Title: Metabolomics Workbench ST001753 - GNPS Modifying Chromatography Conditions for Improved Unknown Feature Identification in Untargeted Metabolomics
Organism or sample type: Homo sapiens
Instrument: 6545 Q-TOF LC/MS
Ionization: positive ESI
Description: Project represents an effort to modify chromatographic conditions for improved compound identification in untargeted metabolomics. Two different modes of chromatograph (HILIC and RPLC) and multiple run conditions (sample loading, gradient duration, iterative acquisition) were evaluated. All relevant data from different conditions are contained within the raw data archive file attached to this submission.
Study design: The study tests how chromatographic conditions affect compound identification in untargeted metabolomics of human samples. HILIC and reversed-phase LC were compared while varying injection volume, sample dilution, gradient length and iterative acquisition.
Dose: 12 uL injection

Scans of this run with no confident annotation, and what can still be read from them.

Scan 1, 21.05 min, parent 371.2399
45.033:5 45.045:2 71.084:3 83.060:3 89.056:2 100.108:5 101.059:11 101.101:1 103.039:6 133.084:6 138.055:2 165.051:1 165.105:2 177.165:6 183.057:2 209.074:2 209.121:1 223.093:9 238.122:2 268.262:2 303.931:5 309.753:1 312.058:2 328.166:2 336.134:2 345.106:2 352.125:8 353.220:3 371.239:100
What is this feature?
Small ions: 138.055 C7H8NO2+, 103.039 C4H7O3+, 83.060 C4H7N2+, 45.033 C2H5O+.

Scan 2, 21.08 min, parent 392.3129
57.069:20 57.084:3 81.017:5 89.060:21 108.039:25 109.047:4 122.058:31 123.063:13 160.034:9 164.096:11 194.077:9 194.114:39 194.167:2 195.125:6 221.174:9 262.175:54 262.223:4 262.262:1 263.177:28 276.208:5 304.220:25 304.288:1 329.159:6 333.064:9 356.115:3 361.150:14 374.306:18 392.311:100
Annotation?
Tentative formulas, best first: C19H42N3O5+, score 0.54. The first would be C19H41N3O5 as [M+H]+. If C19H42N3O5+: peaks explained: 262.175 C11H24N3O4+, 221.174 C11H25O4+, 194.114 C6H16N3O4+, 194.077 C5H12N3O5+, 57.069 C4H9+.

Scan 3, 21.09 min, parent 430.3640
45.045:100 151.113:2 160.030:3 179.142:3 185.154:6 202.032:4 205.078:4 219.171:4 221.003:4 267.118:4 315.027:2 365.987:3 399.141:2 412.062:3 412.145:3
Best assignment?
Tentative formulas, best first: C23H48N3O4+, score 0.31.
